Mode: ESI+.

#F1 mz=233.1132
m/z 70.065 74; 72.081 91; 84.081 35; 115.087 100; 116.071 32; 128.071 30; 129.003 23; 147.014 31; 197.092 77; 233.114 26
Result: [M+H]+ of C9H16N2O5; best candidate, uncertain: N2-Succinyl-ornithine, NCCCC(NC(=O)CCC(=O)O)C(=O)O. Likely class: Carboxylic acids and derivatives. Retention time: 0.3 min.
Chance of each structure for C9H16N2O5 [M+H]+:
N2-Succinyl-ornithine, NCCCC(NC(=O)CCC(=O)O)C(=O)O, p=63%
none of these, p=37%
Assigned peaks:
m/z 70.065 C4H8N+
m/z 72.081 C4H10N+
m/z 84.081 C5H10N+
m/z 115.087 C5H11N2O+
m/z 116.071 C5H10NO2+
m/z 128.071 C6H10NO2+
m/z 197.092 C9H13N2O3+ (loss of 2 H2O)
m/z 233.114 C9H17N2O5+ (precursor)

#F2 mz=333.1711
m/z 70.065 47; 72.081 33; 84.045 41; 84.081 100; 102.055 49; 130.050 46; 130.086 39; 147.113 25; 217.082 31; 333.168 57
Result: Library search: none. Formula: undetermined. Small ions: 130.086 C6H12NO2+, 130.050 C5H8NO3+, 102.055 C4H8NO2+, 84.081 C5H10N+, 84.045 C4H6NO+, 72.081 C4H10N+, 70.065 C4H8N+. Commonly read as 84.081 (lysine or pipecolate immonium), 84.045 (glutamate or glutamine fragment), 70.065 (proline immonium), though other structures fit. Retention time: 0.3 min.

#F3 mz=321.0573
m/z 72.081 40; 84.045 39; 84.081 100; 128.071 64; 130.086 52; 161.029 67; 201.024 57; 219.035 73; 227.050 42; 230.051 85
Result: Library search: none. Formula candidates: C11H17N2O5S2+ 0.31. Small ions: 84.081 C5H10N+, 84.045 C4H6NO+, 72.081 C4H10N+. Commonly read as 84.081 (lysine or pipecolate immonium), 84.045 (glutamate or glutamine fragment), though other structures fit. Retention time: 0.3 min.

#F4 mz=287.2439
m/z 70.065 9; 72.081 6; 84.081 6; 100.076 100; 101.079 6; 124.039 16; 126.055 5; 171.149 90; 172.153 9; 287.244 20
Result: Likely N1,N12-Diacetylspermine, CC(=O)NCCCNCCCCNCCCNC(C)=O (C14H30N4O2, [M+H]+). Likely class: Carboximidic acids and derivatives. Retention time: 0.3 min.
Chance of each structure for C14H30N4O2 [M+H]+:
N1,N12-Diacetylspermine, CC(=O)NCCCNCCCCNCCCNC(C)=O, p=71%
none of these, p=29%
Assigned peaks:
m/z 70.065 C4H8N+
m/z 72.081 C4H10N+
m/z 84.081 C5H10N+
m/z 100.076 C5H10NO+ (*CCCNC(C)=O)
m/z 124.039 C6H6NO2+
m/z 126.055 C6H8NO2+
m/z 171.149 C9H19N2O+ (*CCCCNCCCNC(C)=O)
m/z 287.244 C14H31N4O2+ (precursor)

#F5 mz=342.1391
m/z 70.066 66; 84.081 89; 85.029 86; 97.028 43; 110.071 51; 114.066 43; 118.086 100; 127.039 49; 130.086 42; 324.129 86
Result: C12H24NO10+; most likely C12H23NO10 as [M+H]+. No structure assigned. Retention time: 0.3 min.
Chance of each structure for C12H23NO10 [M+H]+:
Trehalosamine, NC1C(OC2OC(CO)C(O)C(O)C2O)OC(CO)C(O)C1O, p=8%
NC1C(O)C(CO)OC(OC2C(O)OC(CO)C(O)C2O)C1O, p=4%
NC1C(OC2(CO)OC(CO)C(O)C2O)OC(CO)C(O)C1O, p=4%
3-trehalosamine, NC1C(O)C(CO)OC(OC2OC(CO)C(O)C(O)C2O)C1O, p=3%
none of these, p=81%
Assigned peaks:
m/z 70.066 C4H8N+
m/z 84.081 C5H10N+
m/z 85.029 C4H5O2+
m/z 97.028 C5H5O2+
m/z 118.086 C5H12NO2+
m/z 127.039 C6H7O3+
m/z 130.086 C6H12NO2+
m/z 324.129 C12H22NO9+ (loss of H2O)

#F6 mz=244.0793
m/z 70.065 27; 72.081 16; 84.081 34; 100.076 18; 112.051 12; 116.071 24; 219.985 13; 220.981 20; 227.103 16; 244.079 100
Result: C8H15NNaO6+; most likely C8H15NO6 as [M+Na]+. No structure assigned. Retention time: 0.3 min.
Chance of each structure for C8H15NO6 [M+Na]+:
N-acetylglucosamine, CC(=O)NC1C(O)OC(CO)C(O)C1O, p=25%
CN(C=O)C1C(O)OC(CO)C(O)C1O, p=14%
N-Acetyl-D-Mannosamine, CC(=O)NC(C=O)C(O)C(O)C(O)CO, p=9%
none of these, p=52%
Assigned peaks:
m/z 70.065 C4H8N+
m/z 72.081 C4H10N+
m/z 84.081 C5H10N+
m/z 100.076 C5H10NO+
m/z 116.071 C5H10NO2+
m/z 244.079 C8H15NNaO6+ (precursor)

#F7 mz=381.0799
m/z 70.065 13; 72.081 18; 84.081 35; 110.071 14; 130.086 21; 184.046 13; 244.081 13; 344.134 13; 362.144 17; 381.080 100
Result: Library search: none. Formula candidates: C11H18N4O9P+ 0.27. Small ions: 130.086 C6H12NO2+, 84.081 C5H10N+, 72.081 C4H10N+, 70.065 C4H8N+. Commonly read as 84.081 (lysine or pipecolate immonium), 70.065 (proline immonium), though other structures fit. Retention time: 0.3 min.

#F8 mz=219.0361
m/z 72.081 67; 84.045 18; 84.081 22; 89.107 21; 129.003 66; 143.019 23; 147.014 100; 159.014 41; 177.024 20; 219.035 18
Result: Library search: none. Formula: undetermined. Small ions: 84.045 C4H6NO+. Commonly read as 84.045 (glutamate or glutamine fragment), though other structures fit. Retention time: 0.3 min.

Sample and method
Sample origin: Mus musculus
Instrument: Q Exactive
Study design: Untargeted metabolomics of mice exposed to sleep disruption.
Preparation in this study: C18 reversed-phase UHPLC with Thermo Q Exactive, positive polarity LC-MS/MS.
Treatment: sleep disruption (group not specified)
Method: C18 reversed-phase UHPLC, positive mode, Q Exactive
Strain: C57BL/6N
Study: ONR MouseStudy
